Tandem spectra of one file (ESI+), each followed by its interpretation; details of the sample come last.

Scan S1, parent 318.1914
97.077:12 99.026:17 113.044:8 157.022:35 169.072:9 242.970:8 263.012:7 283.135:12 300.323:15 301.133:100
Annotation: The ion is C15H28NO6+. A better scan would help confirm this. Some main peaks are unassigned, so the spectrum may be mixed. It comes off at 328 s.

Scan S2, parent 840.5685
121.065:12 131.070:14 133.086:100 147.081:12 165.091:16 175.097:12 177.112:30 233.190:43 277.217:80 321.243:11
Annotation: Ion C42H82NO15+, likely [M+NH4]+ of C42H78O15; structure open. It comes off at 325 s.
Chance of each structure for C42H78O15 [M+NH4]+: 0.45 Triton X-100.14, CC(C)(C)CC(C)(C)c1ccc(OCCOCCOCCOCCOCCOCCOCCOCCOCCOCCOCCOCCOCCOCCO)cc1; 0.15 CCCCCCCCc1ccc(OCCOCCOCCOCCOCCOCCOCCOCCOCCOCCOCCOCCOCCOCCO)cc1; 0.40 none of these
Peak formulas, by exact mass: 321.243 C20H33O3+; 277.217 C18H29O2+; 233.190 C16H25O+; 177.112 C8H17O4+; 175.097 C8H15O4+; 165.091 C10H13O2+; 147.081 C10H11O+; 133.086 C6H13O3+; 131.070 C6H11O3+; 121.065 C8H9O+

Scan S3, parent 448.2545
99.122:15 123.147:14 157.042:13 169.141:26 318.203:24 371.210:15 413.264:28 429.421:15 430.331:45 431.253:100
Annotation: No confident match or formula. It comes off at 312 s.

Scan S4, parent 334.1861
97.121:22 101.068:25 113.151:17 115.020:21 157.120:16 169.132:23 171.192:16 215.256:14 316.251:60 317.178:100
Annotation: The ion is C15H28NO7+. A better scan would help confirm this. Some main peaks are unassigned, so the spectrum may be mixed. It comes off at 303 s.

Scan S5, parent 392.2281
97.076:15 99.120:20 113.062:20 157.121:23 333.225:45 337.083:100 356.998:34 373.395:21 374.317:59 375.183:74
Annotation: Best ion formula, uncertain: C18H34NO8+. A better scan would help confirm this. Some main peaks are unassigned, so the spectrum may be mixed. It comes off at 308 s.

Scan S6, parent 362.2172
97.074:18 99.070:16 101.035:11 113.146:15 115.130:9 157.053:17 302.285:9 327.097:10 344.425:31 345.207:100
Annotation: The ion is C17H32NO7+. A better scan would help confirm this. It comes off at 302 s.

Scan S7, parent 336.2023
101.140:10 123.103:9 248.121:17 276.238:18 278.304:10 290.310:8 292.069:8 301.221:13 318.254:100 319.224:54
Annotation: Best ion formula, uncertain: C15H30NO7+. The call may need more than this one scan. It comes off at 295 s.

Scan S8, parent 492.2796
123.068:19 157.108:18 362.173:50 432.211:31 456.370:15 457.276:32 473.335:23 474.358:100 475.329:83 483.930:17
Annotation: The ion is C23H42NO10+. A better scan would help confirm this. It comes off at 311 s.

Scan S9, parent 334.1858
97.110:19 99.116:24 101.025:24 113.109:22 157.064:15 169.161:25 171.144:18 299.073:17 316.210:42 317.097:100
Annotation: The ion is C15H28NO7+. A better scan would help confirm this. Some main peaks are unassigned, so the spectrum may be mixed. It comes off at 335 s.

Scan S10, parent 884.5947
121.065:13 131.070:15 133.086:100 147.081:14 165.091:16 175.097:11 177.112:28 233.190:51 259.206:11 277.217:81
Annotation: Ion C44H86NO16+, likely [M+NH4]+ of C44H82O16; structure open. It comes off at 322 s.
Chance of each structure for C44H82O16 [M+NH4]+: 0.42 CC(C)(C)CC(C)(C)c1ccc(OCCOCCOCCOCCOCCOCCOCCOCCOCCOCCOCCOCCOCCOCCOCCO)cc1; 0.12 CCCCCCCCc1ccc(OCCOCCOCCOCCOCCOCCOCCOCCOCCOCCOCCOCCOCCOCCOCCO)cc1; 0.46 none of these
Peak formulas, by exact mass: 277.217 C18H29O2+; 259.206 C18H27O+; 233.190 C16H25O+; 177.112 C8H17O4+; 175.097 C8H15O4+; 165.091 C10H13O2+; 147.081 C10H11O+; 133.086 C6H13O3+; 131.070 C6H11O3+; 121.065 C8H9O+

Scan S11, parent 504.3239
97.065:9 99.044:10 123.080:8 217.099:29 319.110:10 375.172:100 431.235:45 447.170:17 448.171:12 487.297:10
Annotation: Best ion formula, uncertain: C29H47NO4P+. This ion alone may not settle the call. It comes off at 329 s.
Peak formulas, by exact mass: 487.297 C29H44O4P+ (NH3 lost); 431.235 C25H36O4P+ (C4H11N lost); 375.172 C21H28O4P+; 319.110 C17H20O4P+; 217.099 C10H18O3P+; 123.080 C8H11O+; 97.065 C6H9O+

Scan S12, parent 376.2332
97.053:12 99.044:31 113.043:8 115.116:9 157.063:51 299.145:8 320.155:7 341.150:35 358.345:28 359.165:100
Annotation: Best ion formula, uncertain: C18H34NO7+. A better scan would help confirm this. Some main peaks are unassigned, so the spectrum may be mixed. It comes off at 293 s.

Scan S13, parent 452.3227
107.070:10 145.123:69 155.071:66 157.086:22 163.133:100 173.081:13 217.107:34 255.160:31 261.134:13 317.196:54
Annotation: [M+NH4]+ of C22H42O8, probably Bis[2-(2-butoxyethoxy)ethyl] hexandioate, CCCCOCCOCCOC(=O)CCCCC(=O)OCCOCCOCCCC. It comes off at 299 s.
Chance of each structure for C22H42O8 [M+NH4]+: 0.72 Bis[2-(2-butoxyethoxy)ethyl] hexandioate, CCCCOCCOCCOC(=O)CCCCC(=O)OCCOCCOCCCC; 0.07 bis[2-[2-(2-methylpropoxy)ethoxy]ethyl] hexanedioate, CC(C)COCCOCCOC(=O)CCCCC(=O)OCCOCCOCC(C)C; 0.03 bis[2-(2-butoxyethoxy)ethyl] 3-methylpentanedioate, CCCCOCCOCCOC(=O)CC(C)CC(=O)OCCOCCOCCCC; 0.18 none of these
Peak formulas, by exact mass: 217.107 C10H17O5+; 173.081 C8H13O4+; 163.133 C8H19O3+; 157.086 C8H13O3+; 155.071 C8H11O3+; 145.123 C8H17O2+; 107.070 C4H11O3+

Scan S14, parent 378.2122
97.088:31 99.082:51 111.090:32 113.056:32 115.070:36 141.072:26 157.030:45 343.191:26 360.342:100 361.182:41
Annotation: Best ion formula, uncertain: C17H32NO8+. A better scan would help confirm this. It comes off at 314 s.

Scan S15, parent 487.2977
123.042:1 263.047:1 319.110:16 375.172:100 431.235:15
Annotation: [M+H]+ of C29H43O4P; best candidate, uncertain: CC(C)(C)c1cc2c(c(C(C)(C)C)c1)OP(=O)(O)Oc1c(cc(C(C)(C)C)cc1C(C)(C)C)C2. Class: Organic phosphoric acids and derivatives. It comes off at 309 s.
Chance of each structure for C29H43O4P [M+H]+: 0.53 CC(C)(C)c1cc2c(c(C(C)(C)C)c1)OP(=O)(O)Oc1c(cc(C(C)(C)C)cc1C(C)(C)C)C2; 0.04 CC(C)(C)c1ccc2c(C(C)(C)C)c1Cc1c(C(C)(C)C)ccc(c1C(C)(C)C)OP(=O)(O)O2; 0.04 COP1(=O)Oc2c(cc(C(C)(C)C)cc2C(C)(C)C)-c2cc(C(C)(C)C)cc(C(C)(C)C)c2O1; 0.04 CC(C)(C)c1cc2c(c(C(C)(C)C)c1)Cc1c(cc(C(C)(C)C)cc1C(C)(C)C)OP(=O)(O)O2; 0.35 none of these
Peak formulas, by exact mass: 431.235 C25H36O4P+ (C4H8 lost); 375.172 C21H28O4P+; 319.110 C17H20O4P+

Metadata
Organism or sample type: Homo sapiens
MS platform: LTQ Velos ETD
Method: LC-MS/MS lipidomics positive mode
Clinical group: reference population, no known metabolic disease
Material: blood plasma
Project: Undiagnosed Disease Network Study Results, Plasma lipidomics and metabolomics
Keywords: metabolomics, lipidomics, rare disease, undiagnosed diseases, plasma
